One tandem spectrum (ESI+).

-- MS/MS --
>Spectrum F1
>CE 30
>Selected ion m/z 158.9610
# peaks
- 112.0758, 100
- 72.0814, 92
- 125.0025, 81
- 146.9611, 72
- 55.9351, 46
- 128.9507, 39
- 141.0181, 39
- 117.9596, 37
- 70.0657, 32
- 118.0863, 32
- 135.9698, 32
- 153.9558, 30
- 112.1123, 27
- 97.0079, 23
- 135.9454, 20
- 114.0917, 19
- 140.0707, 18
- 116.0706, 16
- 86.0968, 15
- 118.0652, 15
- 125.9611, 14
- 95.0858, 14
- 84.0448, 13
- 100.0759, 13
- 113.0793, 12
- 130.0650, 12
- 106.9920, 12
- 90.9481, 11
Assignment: Likely inorganic or metal-containing ion. This scan alone may not settle the call. Observed at 541 s.

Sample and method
Organism: Mus musculus
MS platform: Thermo Q Exactive Orbitrap
Material: kidney
Strain: C57BL/6
Treatment: unilateral ischemia-reperfusion (UIR)
Method: positive mode
Time: day 21 after surgery
This injection: surgery: UIR
Dataset: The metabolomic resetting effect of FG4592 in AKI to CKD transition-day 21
